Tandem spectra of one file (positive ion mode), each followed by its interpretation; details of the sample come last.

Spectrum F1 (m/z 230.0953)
>40%: 127.0321 [C5H7N2S+]; 184.0631; 186.1051 [C8H16N3S+]
10-40%: 60.0815 [C3H10N+]; 69.0340 [C4H5O+]; 85.0289 [C4H5O2+]; 104.1074 [C5H14NO+]
<10%: 69.0705 [C5H9+]; 95.0863 [C7H11+]; 97.0288 [C5H5O2+]; 104.9496; 104.9765; 111.0444 [C6H7O2+]; 212.1090
Interpretation: Composition C9H16N3O2S+; not identified further. Likely class: Carboxylic acids and derivatives. Estimated probability 1.00. It comes off at 96 s.

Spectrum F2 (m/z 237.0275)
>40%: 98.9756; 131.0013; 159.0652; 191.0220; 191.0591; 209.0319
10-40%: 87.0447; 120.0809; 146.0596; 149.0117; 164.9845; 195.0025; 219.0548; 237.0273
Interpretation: Probably not a sample metabolite as such: calcium adduct ion, CaC7H12NO4Na+. Estimated probability 0.65. It comes off at 106 s.

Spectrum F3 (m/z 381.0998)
>40%: 219.0467 [C6H12NaO7+]; 381.0988 [C12H22NaO12+ (precursor)]
10-40%: 85.0290 [C4H5O2+]
<10%: 80.9645; 201.0527; 203.0517 [C6H12NaO6+]; 290.6877; 297.0664; 309.7749
Interpretation: [M+Na]+ of C12H22O12; a weak lead is Lactobionic acid, O=C(O)C(O)C(O)C(OC1OC(CO)C(O)C(O)C1O)C(O)CO or something close to it. Estimated probability 0.56. It comes off at 107 s.
Possible structures for C12H22O12 [M+Na]+ (probability): Lactobionic acid, O=C(O)C(O)C(O)C(OC1OC(CO)C(O)C(O)C1O)C(O)CO: 0.56; other: 0.44

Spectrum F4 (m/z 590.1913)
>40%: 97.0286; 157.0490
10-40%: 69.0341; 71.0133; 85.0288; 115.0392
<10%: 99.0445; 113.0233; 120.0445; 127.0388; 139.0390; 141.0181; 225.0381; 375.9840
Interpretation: Low-mass fragments fit 139.0390 C7H7O3+, 115.0392 C5H7O3+, 97.0286 C5H5O2+, 85.0288 C4H5O2+, 71.0133 C3H3O2+, 69.0341 C4H5O+. It comes off at 107 s.

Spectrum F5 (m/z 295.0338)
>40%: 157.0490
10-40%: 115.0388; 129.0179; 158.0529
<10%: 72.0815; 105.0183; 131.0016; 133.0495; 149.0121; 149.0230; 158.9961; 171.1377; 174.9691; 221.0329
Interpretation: Low-mass fragments fit 115.0388 C5H7O3+. Formula candidates: C7H11N4O7S+ (score 0.09, explains 75%). It comes off at 110 s.

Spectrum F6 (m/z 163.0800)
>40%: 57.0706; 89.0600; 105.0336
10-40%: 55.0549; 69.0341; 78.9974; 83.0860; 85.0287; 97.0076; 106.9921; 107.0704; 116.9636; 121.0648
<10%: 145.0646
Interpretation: Low-mass fragments fit 89.0600 C4H9O2+, 83.0860 C6H11+, 57.0706 C4H9+, 55.0549 C4H7+. It comes off at 118 s.

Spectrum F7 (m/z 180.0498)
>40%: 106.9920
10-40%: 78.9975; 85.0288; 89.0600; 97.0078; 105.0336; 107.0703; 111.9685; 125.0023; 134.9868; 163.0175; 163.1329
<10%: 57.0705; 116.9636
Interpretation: No confident match or formula. It comes off at 120 s.

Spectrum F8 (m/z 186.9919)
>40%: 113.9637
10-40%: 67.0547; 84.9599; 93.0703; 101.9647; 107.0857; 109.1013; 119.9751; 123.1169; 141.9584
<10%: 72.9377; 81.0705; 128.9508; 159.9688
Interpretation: Likely inorganic or metal-containing ion. Estimated probability 0.80. It comes off at 136 s.

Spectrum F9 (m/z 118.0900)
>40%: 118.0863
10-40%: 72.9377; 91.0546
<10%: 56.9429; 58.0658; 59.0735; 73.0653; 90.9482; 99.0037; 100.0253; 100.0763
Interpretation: Unknown. It comes off at 218 s.

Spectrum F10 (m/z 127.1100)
>40%: 81.0703 [C6H9+]; 99.0035; 109.1013 [C8H13+]
10-40%: 67.0547 [C5H7+]; 69.0704 [C5H9+]; 71.0496 [C4H7O+]; 78.9976; 79.0547 [C6H7+]; 80.9932; 83.0859 [C6H11+]; 85.0651 [C5H9O+]; 109.0285; 109.0651; 127.1117 [C8H15O+ (precursor)]
Interpretation: C8H15O+; most likely C8H14O as [M+H]+. No structure assigned. Estimated probability 0.76. It comes off at 283 s.

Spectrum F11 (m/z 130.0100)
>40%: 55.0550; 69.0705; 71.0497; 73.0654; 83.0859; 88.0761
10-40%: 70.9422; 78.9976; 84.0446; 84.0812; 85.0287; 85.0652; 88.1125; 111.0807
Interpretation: Low-mass fragments fit 85.0287 C4H5O2+. It comes off at 307 s.

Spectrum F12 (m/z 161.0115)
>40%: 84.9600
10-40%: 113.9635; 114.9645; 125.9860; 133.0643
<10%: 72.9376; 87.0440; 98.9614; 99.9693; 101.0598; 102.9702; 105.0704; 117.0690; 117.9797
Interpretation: Likely inorganic or metal-containing ion. Estimated probability 0.80. It comes off at 308 s.

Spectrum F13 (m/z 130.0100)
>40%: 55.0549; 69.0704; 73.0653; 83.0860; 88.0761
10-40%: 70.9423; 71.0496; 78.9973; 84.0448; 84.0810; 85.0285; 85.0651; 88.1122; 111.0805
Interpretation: Low-mass fragments fit 85.0285 C4H5O2+. It comes off at 341 s.

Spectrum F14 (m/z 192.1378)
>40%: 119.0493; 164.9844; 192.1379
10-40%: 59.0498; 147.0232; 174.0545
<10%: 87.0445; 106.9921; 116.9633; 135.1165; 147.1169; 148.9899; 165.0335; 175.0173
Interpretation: Composition C12H18NO+; not identified further. It comes off at 356 s.

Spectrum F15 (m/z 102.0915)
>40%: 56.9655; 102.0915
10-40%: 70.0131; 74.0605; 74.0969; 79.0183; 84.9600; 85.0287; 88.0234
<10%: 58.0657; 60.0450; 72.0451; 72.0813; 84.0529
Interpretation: Composition C5H12NO+; not identified further. It comes off at 451 s.

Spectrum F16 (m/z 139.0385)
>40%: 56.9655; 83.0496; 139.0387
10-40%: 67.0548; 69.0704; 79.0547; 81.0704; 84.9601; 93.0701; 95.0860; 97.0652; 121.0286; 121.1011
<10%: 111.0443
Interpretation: Composition C7H7O3+; not identified further. It comes off at 452 s.

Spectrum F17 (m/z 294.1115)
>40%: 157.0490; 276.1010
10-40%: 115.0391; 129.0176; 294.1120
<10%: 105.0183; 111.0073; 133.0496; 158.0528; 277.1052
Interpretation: Ion formula probably C18H16NO3+. This ion alone may not settle the call. Some main peaks are unassigned, so the spectrum may be mixed. It comes off at 458 s.

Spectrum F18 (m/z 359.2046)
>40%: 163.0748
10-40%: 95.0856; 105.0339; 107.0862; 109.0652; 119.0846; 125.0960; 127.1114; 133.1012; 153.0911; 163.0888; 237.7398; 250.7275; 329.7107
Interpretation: Low-mass fragments fit 133.1012 C10H13+, 119.0846 C9H11+, 109.0652 C7H9O+, 107.0862 C8H11+, 95.0856 C7H11+. Formula candidates: C18H31O7+ (score 0.27, explains 61%). It comes off at 494 s.

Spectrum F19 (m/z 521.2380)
>40%: 285.1842 [C19H25O2+]
10-40%: 239.1791 [C18H23+]; 241.1953 [C18H25+]; 326.2794
<10%: 58.9996; 87.0309; 133.1010 [C10H13+]; 185.1302; 234.1928; 331.1902 [C20H27O4+]; 369.8064; 389.1228 [C20H21O8+]; 471.4282; 495.4761
Interpretation: Ion formula probably C27H37O10+. Estimated probability 0.54. It comes off at 494 s.

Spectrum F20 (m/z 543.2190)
>40%: 353.1710 [C20H26NaO4+]
10-40%: 181.0495 [C9H9O4+]; 213.0374 [C7H10NaO6+]
<10%: 50.9380; 79.9623; 207.2083; 309.1805; 350.1209; 354.1759; 472.0660; 472.2864
Interpretation: Ion formula probably C27H36NaO10+. Estimated probability 0.71. It comes off at 495 s.

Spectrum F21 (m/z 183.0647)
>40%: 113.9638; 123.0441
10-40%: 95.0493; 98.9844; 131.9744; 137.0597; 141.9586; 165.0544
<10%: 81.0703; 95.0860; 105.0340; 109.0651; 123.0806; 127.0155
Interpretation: C9H11O4+; most likely C9H10O4 as [M+H]+. No structure assigned. Some main peaks are unassigned, so the spectrum may be mixed. It comes off at 496 s.

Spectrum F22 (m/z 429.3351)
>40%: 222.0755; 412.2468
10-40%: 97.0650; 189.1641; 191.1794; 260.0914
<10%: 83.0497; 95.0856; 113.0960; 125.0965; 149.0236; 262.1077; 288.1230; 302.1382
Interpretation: Ion formula probably C28H45O3+. Some main peaks are unassigned, so the spectrum may be mixed. It comes off at 518 s.

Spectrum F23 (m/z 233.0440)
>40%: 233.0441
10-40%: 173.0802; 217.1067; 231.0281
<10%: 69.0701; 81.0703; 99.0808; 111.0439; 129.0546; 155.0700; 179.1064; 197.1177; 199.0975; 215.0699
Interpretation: C12H9O5+; most likely C12H8O5 as [M+H]+. No structure assigned. It comes off at 520 s.

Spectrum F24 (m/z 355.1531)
>40%: 211.0744 [C14H11O2+]; 249.1853; 253.1217 [C17H17O2+]
10-40%: 131.0490 [C9H7O+]; 161.0963 [C11H13O+]; 199.0752 [C13H11O2+]; 237.0889; 253.0859 [C16H13O3+]; 308.9011
<10%: 132.0572; 176.1197; 208.8500; 231.1325; 244.1754
Interpretation: C21H23O5+; most likely C21H22O5 as [M+H]+. No structure assigned. Estimated probability 0.84. It comes off at 533 s.

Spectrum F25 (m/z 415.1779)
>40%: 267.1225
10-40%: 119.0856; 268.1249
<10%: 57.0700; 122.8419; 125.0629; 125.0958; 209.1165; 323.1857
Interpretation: Low-mass fragments fit 119.0856 C9H11+, 57.0700 C4H9+. It comes off at 533 s.

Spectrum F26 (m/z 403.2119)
>40%: 179.0333 [C9H7O4+]
10-40%: 67.0547 [C5H7+]; 81.0702 [C6H9+]; 95.0860 [C7H11+]; 109.1014 [C8H13+]; 119.0857 [C9H11+]; 121.1011 [C9H13+]; 133.1010 [C10H13+]; 161.1311; 187.1483 [C14H19+]; 189.1634 [C14H21+]; 205.0502 [C11H9O4+]; 206.1653 [C14H22O+•]; 277.2155
Interpretation: C23H31O6+; most likely C23H30O6 as [M+H]+. No structure assigned. This scan alone may not settle the call. Estimated probability 0.85. It comes off at 539 s.

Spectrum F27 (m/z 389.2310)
>40%: 163.0386 [C9H7O3+]; 181.0491 [C9H9O4+]; 371.2202 [C23H31O4+]
10-40%: 191.1790 [C14H23+]; 353.2099 [C23H29O3+]
<10%: 95.0858; 121.1012; 164.0418; 165.0546; 182.0527; 189.1636 [C14H21+]; 191.0698 [C11H11O3+]; 354.2127; 372.2239
Interpretation: [M+H]+ of C23H32O5; a weak lead is Mer-NF5003E, CC1CCC2C(C)(C)C(O)CCC2(C)C12Cc1c(O)cc(CO)c(C=O)c1O2 or something close to it. Estimated probability 0.61. It comes off at 540 s.
Possible structures for C23H32O5 [M+H]+ (probability): Mer-NF5003E, CC1CCC2C(C)(C)C(O)CCC2(C)C12Cc1c(O)cc(CO)c(C=O)c1O2: 0.36; Myrothecisin D, CC1CCC2C(=CCC(O)C2(C)C)C1(C)Cc1c(O)cc(CO)c(C=O)c1O: 0.19; CC1CCC2C(C)(C)C(O)CCC2(C)C12Cc1c(cc(CO)c(C=O)c1O)O2: 0.13; other: 0.32

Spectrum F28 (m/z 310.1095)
>40%: 156.9950 [C6H5O3S+]; 293.0833 [C15H17O4S+]
10-40%: 251.0368 [C12H11O4S+]; 294.0869
<10%: 88.0763; 101.0600; 107.0490; 109.0288; 111.0442; 149.0232; 162.0669; 199.0418; 209.1165 [C12H17O3+]
Interpretation: Tentatively 4-((4-Isopropoxyphenyl)sulfonyl)phenol, CC(C)Oc1ccc(S(=O)(=O)c2ccc(O)cc2)cc1 (C15H16O4S, [M+NH4]+). Likely class: Benzene and substituted derivatives. Estimated probability 0.60. It comes off at 541 s.
Possible structures for C15H16O4S [M+NH4]+ (probability): 4-((4-Isopropoxyphenyl)sulfonyl)phenol, CC(C)Oc1ccc(S(=O)(=O)c2ccc(O)cc2)cc1: 0.60; other: 0.40

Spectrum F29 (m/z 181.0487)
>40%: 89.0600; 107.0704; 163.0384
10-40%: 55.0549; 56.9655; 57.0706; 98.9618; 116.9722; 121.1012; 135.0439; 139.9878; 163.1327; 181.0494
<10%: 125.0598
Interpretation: C9H9O4+; most likely C9H8O4 as [M+H]+. No structure assigned. It comes off at 543 s.

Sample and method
Organisms in the study include: Bacteria, Fungi
Instrument: Q Exactive Plus
Study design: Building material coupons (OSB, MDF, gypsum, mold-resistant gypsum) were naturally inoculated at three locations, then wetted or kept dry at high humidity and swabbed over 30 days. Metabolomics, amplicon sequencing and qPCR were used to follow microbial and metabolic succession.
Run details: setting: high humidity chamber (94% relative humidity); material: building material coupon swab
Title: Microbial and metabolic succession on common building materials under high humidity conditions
